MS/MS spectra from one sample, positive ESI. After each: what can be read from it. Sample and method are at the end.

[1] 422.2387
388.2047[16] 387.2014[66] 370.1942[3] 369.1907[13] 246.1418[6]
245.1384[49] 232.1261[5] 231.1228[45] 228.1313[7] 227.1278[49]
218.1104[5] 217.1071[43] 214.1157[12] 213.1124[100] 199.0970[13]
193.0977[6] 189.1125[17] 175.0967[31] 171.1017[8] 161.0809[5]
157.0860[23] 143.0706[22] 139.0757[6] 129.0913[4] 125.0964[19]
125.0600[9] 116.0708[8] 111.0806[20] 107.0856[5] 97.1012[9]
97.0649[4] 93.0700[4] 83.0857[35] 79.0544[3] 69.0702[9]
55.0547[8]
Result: Tentative composition C19H36NO9+. RT = 3.6 min.
Fragment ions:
  55.0547 C4H7+
  69.0702 C5H9+
  83.0857 C6H11+
  97.1012 C7H13+
  107.0856 C8H11+
  111.0806 C7H11O+
  125.0600 C7H9O2+
  125.0964 C8H13O+
  129.0913 C7H13O2+
  139.0757 C8H11O2+
  143.0706 C7H11O3+
  157.0860 C8H13O3+
  161.0809 C7H13O4+
  171.1017 C9H15O3+
  175.0967 C8H15O4+
  189.1125 C9H17O4+
  199.0970 C10H15O4+
  213.1124 C11H17O4+
  217.1071 C10H17O5+
  227.1278 C12H19O4+
  231.1228 C11H19O5+
  245.1384 C12H21O5+
  369.1907 C19H29O7+
  387.2014 C19H31O8+

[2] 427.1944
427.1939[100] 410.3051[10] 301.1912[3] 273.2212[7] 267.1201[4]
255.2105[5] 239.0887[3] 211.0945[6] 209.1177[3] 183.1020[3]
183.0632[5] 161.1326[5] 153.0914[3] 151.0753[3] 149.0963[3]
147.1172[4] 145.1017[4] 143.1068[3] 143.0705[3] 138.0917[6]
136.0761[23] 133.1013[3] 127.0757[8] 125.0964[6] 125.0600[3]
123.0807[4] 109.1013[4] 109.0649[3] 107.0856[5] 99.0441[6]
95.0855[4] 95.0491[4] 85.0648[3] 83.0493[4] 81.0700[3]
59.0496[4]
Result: C19H32NaO9+; most likely C19H32O9 as [M+Na]+. No structure assigned. A better scan would help confirm this. Estimated probability 0.76. RT = 3.6 min.
Fragment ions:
  59.0496 C3H7O+
  81.0700 C6H9+
  83.0493 C5H7O+
  85.0648 C5H9O+
  95.0491 C6H7O+
  95.0855 C7H11+
  99.0441 C5H7O2+
  107.0856 C8H11+
  109.0649 C7H9O+
  109.1013 C8H13+
  123.0807 C8H11O+
  125.0600 C7H9O2+
  125.0964 C8H13O+
  127.0757 C7H11O2+
  133.1013 C10H13+
  143.0705 C7H11O3+
  143.1068 C8H15O2+
  145.1017 C11H13+
  147.1172 C11H15+
  149.0963 C10H13O+
  151.0753 C9H11O2+
  153.0914 C9H13O2+
  161.1326 C12H17+
  183.0632 C7H12NaO4+
  183.1020 C10H15O3+
  209.1177 C12H17O3+
  211.0945 C9H16NaO4+
  239.0887 C10H16NaO5+
  267.1201 C12H20NaO5+
  427.1939 precursor

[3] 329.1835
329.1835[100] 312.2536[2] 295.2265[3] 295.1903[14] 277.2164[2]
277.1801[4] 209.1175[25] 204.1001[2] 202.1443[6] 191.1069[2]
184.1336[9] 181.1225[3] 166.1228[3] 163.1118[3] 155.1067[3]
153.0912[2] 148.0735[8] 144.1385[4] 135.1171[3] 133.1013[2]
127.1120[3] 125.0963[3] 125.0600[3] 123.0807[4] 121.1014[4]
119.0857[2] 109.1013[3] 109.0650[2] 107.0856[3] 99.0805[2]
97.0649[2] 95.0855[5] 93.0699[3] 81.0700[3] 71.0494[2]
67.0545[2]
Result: Tentative composition C17H26N2NaO3+. Another ion of the same compound would help confirm this. Estimated probability 0.69. RT = 3.7 min.
Fragment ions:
  67.0545 C5H7+
  71.0494 C4H7O+
  81.0700 C6H9+
  93.0699 C7H9+
  95.0855 C7H11+
  97.0649 C6H9O+
  99.0805 C6H11O+
  107.0856 C8H11+
  109.0650 C7H9O+
  109.1013 C8H13+
  119.0857 C9H11+
  121.1014 C9H13+
  123.0807 C8H11O+
  125.0600 C7H9O2+
  125.0963 C8H13O+
  127.1120 C8H15O+
  133.1013 C10H13+
  135.1171 C10H15+
  144.1385 C8H18NO+
  148.0735 C7H11NNaO+
  153.0912 C9H13O2+
  155.1067 C9H15O2+
  163.1118 C11H15O+
  166.1228 C10H16NO+
  181.1225 C11H17O2+
  184.1336 C10H18NO2+
  191.1069 C12H15O2+
  202.1443 C10H20NO3+
  204.1001 C10H15NNaO2+
  209.1175 C12H17O3+
  277.1801 C17H25O3+
  329.1835 precursor

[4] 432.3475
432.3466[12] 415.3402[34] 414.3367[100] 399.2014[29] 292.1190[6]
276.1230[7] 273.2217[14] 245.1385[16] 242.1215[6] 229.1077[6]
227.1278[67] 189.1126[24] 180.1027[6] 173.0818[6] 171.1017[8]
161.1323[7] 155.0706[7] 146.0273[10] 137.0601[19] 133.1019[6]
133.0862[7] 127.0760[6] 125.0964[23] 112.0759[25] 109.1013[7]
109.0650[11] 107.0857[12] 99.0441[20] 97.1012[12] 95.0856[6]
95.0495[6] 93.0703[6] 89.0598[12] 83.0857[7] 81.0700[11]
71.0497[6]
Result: C27H46NO3+; most likely C27H45NO3 as [M+H]+. No structure assigned. Likely class: Steroids and steroid derivatives. Estimated probability 0.77. RT = 3.7 min.
Fragment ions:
  71.0497 C4H7O+
  81.0700 C6H9+
  83.0857 C6H11+
  93.0703 C7H9+
  95.0495 C6H7O+
  95.0856 C7H11+
  97.1012 C7H13+
  99.0441 C5H7O2+
  107.0857 C8H11+
  109.0650 C7H9O+
  109.1013 C8H13+
  112.0759 C6H10NO+
  125.0964 C8H13O+
  127.0760 C7H11O2+
  133.1019 C10H13+
  137.0601 C8H9O2+
  155.0706 C8H11O3+
  161.1323 C12H17+
  171.1017 C9H15O3+
  180.1027 C10H14NO2+
  273.2217 C19H29O+
  414.3367 C27H44NO2+
  432.3466 precursor

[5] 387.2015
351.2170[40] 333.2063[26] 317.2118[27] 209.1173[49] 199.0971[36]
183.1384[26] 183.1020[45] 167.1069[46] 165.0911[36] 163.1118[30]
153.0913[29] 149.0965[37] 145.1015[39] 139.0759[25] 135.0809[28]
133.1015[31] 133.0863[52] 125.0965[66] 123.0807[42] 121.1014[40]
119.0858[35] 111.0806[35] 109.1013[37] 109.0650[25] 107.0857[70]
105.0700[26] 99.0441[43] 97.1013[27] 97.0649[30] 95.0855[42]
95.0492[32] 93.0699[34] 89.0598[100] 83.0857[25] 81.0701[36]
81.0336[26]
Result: Tentative composition C19H31O8+. Estimated probability 0.59. RT = 3.7 min.
Fragment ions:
  81.0336 C5H5O+
  81.0701 C6H9+
  83.0857 C6H11+
  89.0598 C4H9O2+
  93.0699 C7H9+
  95.0492 C6H7O+
  95.0855 C7H11+
  97.0649 C6H9O+
  97.1013 C7H13+
  99.0441 C5H7O2+
  105.0700 C8H9+
  107.0857 C8H11+
  109.0650 C7H9O+
  109.1013 C8H13+
  111.0806 C7H11O+
  119.0858 C9H11+
  121.1014 C9H13+
  123.0807 C8H11O+
  125.0965 C8H13O+
  133.0863 C6H13O3+
  133.1015 C10H13+
  135.0809 C9H11O+
  139.0759 C8H11O2+
  145.1015 C11H13+
  149.0965 C10H13O+
  153.0913 C9H13O2+
  163.1118 C11H15O+
  165.0911 C10H13O2+
  167.1069 C10H15O2+
  183.1020 C10H15O3+
  183.1384 C11H19O2+
  199.0971 C10H15O4+
  209.1173 C12H17O3+

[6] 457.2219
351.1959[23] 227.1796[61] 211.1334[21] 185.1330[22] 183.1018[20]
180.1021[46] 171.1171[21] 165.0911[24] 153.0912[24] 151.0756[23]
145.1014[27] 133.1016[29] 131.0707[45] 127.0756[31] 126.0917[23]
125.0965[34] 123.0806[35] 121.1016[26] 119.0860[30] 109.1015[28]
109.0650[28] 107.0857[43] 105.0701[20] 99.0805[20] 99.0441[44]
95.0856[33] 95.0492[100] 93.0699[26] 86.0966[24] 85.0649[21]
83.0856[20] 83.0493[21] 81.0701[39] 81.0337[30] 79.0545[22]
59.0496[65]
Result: Fragments with one fitting formula: 171.1171 C13H15+, 151.0756 C9H11O2+, 145.1014 C11H13+, 133.1016 C10H13+, 131.0707 C6H11O3+, 127.0756 C7H11O2+, 126.0917 C7H12NO+, 125.0965 C8H13O+, 123.0806 C8H11O+, 121.1016 C9H13+, 119.0860 C9H11+, 109.1015 C8H13+, 109.0650 C7H9O+, 107.0857 C8H11+, 105.0701 C8H9+, 99.0805 C6H11O+, 99.0441 C5H7O2+, 95.0856 C7H11+, 95.0492 C6H7O+, 93.0699 C7H9+, 86.0966 C5H12N+, 85.0649 C5H9O+, 83.0856 C6H11+, 83.0493 C5H7O+, 81.0701 C6H9+, 81.0337 C5H5O+, 79.0545 C6H7+, 59.0496 C3H7O+. Commonly read as 86.0966 (leucine or isoleucine immonium), though other structures fit. No formula scored well. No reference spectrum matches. RT = 3.7 min

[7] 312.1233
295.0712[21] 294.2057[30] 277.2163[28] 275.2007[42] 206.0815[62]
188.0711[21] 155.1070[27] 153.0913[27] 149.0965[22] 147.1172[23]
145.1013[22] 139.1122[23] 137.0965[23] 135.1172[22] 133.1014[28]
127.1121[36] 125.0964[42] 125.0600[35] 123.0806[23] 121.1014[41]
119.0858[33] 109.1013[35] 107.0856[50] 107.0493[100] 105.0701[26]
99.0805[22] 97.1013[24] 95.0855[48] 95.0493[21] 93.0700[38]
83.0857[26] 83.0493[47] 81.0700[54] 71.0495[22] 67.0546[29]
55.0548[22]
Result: C18H18NO4+; most likely C18H17NO4 as [M+H]+. No structure assigned. A better scan would help confirm this. Estimated probability 0.87. RT = 3.7 min.
Fragment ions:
  55.0548 C4H7+
  67.0546 C5H7+
  71.0495 C4H7O+
  81.0700 C6H9+
  83.0493 C5H7O+
  83.0857 C6H11+
  93.0700 C7H9+
  95.0493 C6H7O+
  95.0855 C7H11+
  99.0805 C6H11O+
  105.0701 C8H9+
  107.0493 C7H7O+
  107.0856 C8H11+
  109.1013 C8H13+
  119.0858 C9H11+
  121.1014 C9H13+
  123.0806 C8H11O+
  125.0600 C7H9O2+
  125.0964 C8H13O+
  133.1014 C10H13+
  137.0965 C9H13O+
  145.1013 C11H13+
  149.0965 C10H13O+
  153.0913 C9H13O2+
  188.0711 C11H10NO2+
  206.0815 C11H12NO3+

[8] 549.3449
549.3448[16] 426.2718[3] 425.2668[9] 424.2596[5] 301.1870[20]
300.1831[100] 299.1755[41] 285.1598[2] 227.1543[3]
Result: Tentative composition C32H45N4O4+. Likely class: Tetrapyrroles and derivatives. A better scan would help confirm this. Estimated probability 0.88. RT = 3.7 min.
Fragment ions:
  299.1755 C18H23N2O2+
  300.1831 C18H24N2O2+•
  424.2596 C25H34N3O3+
  549.3448 precursor

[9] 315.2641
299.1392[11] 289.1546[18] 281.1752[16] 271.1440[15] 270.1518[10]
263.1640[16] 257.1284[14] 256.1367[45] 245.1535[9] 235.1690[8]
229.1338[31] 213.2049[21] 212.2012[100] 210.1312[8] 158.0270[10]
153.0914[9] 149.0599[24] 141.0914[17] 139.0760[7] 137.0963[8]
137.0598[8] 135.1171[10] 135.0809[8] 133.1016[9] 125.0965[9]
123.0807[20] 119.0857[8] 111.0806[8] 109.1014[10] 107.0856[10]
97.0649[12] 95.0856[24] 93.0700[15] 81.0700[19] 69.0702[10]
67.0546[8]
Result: Tentatively 2-[3-(decanoylamino)propyl-dimethylazaniumyl]acetate, CCCCCCCCCC(=O)NCCC[N+](C)(C)CC(=O)[O-] (C17H34N2O3, [M+H]+). A better scan would help confirm this. Estimated probability 0.64. RT = 3.8 min.
Structure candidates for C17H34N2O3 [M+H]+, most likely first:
  2-[3-(decanoylamino)propyl-dimethylazaniumyl]acetate, CCCCCCCCCC(=O)NCCC[N+](C)(C)CC(=O)[O-]: 0.64
  something else: 0.36
Fragment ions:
  67.0546 C5H7+
  69.0702 C5H9+
  81.0700 C6H9+
  93.0700 C7H9+
  95.0856 C7H11+
  97.0649 C6H9O+
  107.0856 C8H11+
  109.1014 C8H13+
  111.0806 C7H11O+
  119.0857 C9H11+
  123.0807 C8H11O+
  125.0965 C8H13O+
  133.1016 C10H13+
  135.0809 C9H11O+
  135.1171 C10H15+
  137.0598 C8H9O2+
  137.0963 C9H13O+
  139.0760 C8H11O2+
  141.0914 C8H13O2+
  149.0599 C9H9O2+
  153.0914 C9H13O2+
  212.2012 C13H26NO+

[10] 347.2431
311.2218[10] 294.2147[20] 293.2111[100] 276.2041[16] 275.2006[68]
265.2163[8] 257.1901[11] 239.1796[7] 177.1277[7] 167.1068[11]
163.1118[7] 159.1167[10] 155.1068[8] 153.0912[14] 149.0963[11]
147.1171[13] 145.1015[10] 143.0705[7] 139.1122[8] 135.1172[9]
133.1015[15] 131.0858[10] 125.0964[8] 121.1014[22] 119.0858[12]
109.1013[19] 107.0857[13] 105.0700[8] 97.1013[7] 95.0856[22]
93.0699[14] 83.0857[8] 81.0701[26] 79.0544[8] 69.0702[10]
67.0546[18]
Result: C18H35O6+; most likely C18H34O6 as [M+H]+. No structure assigned. Likely class: Fatty Acyls. Estimated probability 1.00. RT = 3.8 min.
Structure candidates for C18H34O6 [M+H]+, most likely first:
  Phloionic acid, O=C(O)CCCCCCCC(O)C(O)CCCCCCCC(=O)O: 0.30
  something else: 0.70
Fragment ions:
  67.0546 C5H7+
  69.0702 C5H9+
  79.0544 C6H7+
  81.0701 C6H9+
  83.0857 C6H11+
  93.0699 C7H9+
  95.0856 C7H11+
  97.1013 C7H13+
  105.0700 C8H9+
  107.0857 C8H11+
  109.1013 C8H13+
  119.0858 C9H11+
  121.1014 C9H13+
  125.0964 C8H13O+
  131.0858 C10H11+
  133.1015 C10H13+
  135.1172 C10H15+
  139.1122 C9H15O+
  143.0705 C7H11O3+
  145.1015 C11H13+
  147.1171 C11H15+
  149.0963 C10H13O+
  153.0912 C9H13O2+
  155.1068 C9H15O2+
  159.1167 C12H15+
  163.1118 C11H15O+
  167.1068 C10H15O2+
  177.1277 C12H17O+
  257.1901 C18H25O+
  265.2163 C17H29O2+
  275.2006 C18H27O2+
  293.2111 C18H29O3+
  311.2218 C18H31O4+

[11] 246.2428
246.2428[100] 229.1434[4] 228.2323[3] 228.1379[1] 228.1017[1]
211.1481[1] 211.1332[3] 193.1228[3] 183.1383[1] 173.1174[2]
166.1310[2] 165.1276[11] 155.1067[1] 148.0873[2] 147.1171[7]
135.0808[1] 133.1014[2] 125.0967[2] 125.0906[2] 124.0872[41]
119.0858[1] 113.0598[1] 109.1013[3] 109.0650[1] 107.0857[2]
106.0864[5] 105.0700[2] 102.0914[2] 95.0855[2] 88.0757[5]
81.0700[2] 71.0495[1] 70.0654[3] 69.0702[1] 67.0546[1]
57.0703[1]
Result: C14H32NO2+; most likely C14H28O2 as [M+NH4]+. No structure assigned. RT = 3.8 min

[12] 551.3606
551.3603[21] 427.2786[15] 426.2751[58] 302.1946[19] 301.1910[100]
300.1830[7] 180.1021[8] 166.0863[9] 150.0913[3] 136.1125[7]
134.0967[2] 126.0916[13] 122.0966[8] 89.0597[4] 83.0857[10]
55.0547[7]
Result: Tentative composition C32H47N4O4+. Estimated probability 0.50. RT = 3.8 min.
Fragment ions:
  55.0547 C4H7+
  83.0857 C6H11+
  122.0966 C8H12N+
  126.0916 C7H12NO+
  136.1125 C9H14N+
  166.0863 C9H12NO2+
  180.1021 C10H14NO2+
  301.1910 C18H25N2O2+
  426.2751 C25H36N3O3+
  551.3603 precursor

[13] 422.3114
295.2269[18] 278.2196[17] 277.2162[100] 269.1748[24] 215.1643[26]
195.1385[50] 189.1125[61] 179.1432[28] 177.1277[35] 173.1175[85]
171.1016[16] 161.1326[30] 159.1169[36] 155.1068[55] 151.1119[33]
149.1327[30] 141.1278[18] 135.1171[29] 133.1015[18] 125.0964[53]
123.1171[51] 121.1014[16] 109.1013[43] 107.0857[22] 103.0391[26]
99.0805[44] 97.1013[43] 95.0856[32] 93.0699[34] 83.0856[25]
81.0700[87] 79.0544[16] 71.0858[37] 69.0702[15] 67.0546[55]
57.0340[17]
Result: Likely the lipid MG 18:1;O3 (C21H40O7, [M+NH4]+). Estimated probability 0.84. RT = 3.8 min.
Fragment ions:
  57.0340 C3H5O+
  67.0546 C5H7+
  69.0702 C5H9+
  71.0858 C5H11+
  79.0544 C6H7+
  81.0700 C6H9+
  83.0856 C6H11+
  93.0699 C7H9+
  95.0856 C7H11+
  97.1013 C7H13+
  99.0805 C6H11O+
  103.0391 C4H7O3+
  107.0857 C8H11+
  109.1013 C8H13+
  121.1014 C9H13+
  123.1171 C9H15+
  125.0964 C8H13O+
  133.1015 C10H13+
  135.1171 C10H15+
  141.1278 C9H17O+
  149.1327 C11H17+
  151.1119 C10H15O+
  155.1068 C9H15O2+
  159.1169 C12H15+
  161.1326 C12H17+
  171.1016 C9H15O3+
  173.1175 C9H17O3+
  177.1277 C12H17O+
  179.1432 C12H19O+
  189.1125 C9H17O4+
  195.1385 C12H19O2+
  215.1643 C12H23O3+
  277.2162 C18H29O2+
  295.2269 C18H31O3+

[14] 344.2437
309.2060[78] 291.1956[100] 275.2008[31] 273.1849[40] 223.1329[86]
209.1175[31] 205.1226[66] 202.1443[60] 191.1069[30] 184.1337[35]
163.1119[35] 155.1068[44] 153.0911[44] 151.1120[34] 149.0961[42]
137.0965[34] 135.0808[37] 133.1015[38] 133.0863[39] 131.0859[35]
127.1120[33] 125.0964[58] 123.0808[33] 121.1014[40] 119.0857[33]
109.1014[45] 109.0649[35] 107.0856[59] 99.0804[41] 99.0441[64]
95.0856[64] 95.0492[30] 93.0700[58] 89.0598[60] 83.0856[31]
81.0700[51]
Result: Tentative composition C18H34NO5+. A better scan would help confirm this. Estimated probability 0.85. RT = 3.8 min.
Fragment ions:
  81.0700 C6H9+
  83.0856 C6H11+
  93.0700 C7H9+
  95.0492 C6H7O+
  95.0856 C7H11+
  99.0441 C5H7O2+
  99.0804 C6H11O+
  107.0856 C8H11+
  109.0649 C7H9O+
  109.1014 C8H13+
  119.0857 C9H11+
  121.1014 C9H13+
  123.0808 C8H11O+
  125.0964 C8H13O+
  127.1120 C8H15O+
  131.0859 C10H11+
  133.1015 C10H13+
  135.0808 C9H11O+
  137.0965 C9H13O+
  149.0961 C10H13O+
  151.1120 C10H15O+
  153.0911 C9H13O2+
  155.1068 C9H15O2+
  163.1119 C11H15O+
  184.1337 C10H18NO2+
  202.1443 C10H20NO3+
  273.1849 C18H25O2+
  291.1956 C18H27O3+
  309.2060 C18H29O4+

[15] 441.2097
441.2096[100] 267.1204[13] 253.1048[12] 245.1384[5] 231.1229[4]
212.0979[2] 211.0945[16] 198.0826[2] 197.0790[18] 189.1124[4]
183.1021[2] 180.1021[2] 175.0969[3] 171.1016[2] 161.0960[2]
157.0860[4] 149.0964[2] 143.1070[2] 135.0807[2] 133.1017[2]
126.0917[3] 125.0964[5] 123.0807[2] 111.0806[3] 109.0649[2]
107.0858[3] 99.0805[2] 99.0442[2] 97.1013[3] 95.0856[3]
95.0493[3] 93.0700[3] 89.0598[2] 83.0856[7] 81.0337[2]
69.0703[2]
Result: Tentative composition C20H34NaO9+. RT = 3.8 min.
Fragment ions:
  69.0703 C5H9+
  81.0337 C5H5O+
  83.0856 C6H11+
  89.0598 C4H9O2+
  93.0700 C7H9+
  95.0493 C6H7O+
  95.0856 C7H11+
  97.1013 C7H13+
  99.0442 C5H7O2+
  99.0805 C6H11O+
  107.0858 C8H11+
  109.0649 C7H9O+
  111.0806 C7H11O+
  123.0807 C8H11O+
  125.0964 C8H13O+
  133.1017 C10H13+
  135.0807 C9H11O+
  143.1070 C8H15O2+
  149.0964 C10H13O+
  157.0860 C8H13O3+
  161.0960 C11H13O+
  171.1016 C9H15O3+
  175.0969 C8H15O4+
  183.1021 C10H15O3+
  189.1124 C9H17O4+
  197.0790 C8H14NaO4+
  211.0945 C9H16NaO4+
  231.1229 C11H19O5+
  245.1384 C12H21O5+
  253.1048 C11H18NaO5+
  267.1204 C12H20NaO5+
  441.2096 precursor

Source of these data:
Sample origin: Homo sapiens
Acquired on: Q Exactive
Study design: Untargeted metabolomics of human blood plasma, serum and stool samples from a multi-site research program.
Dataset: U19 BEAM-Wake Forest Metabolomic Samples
Tags: Serum, Plasma, Fecal
MassIVE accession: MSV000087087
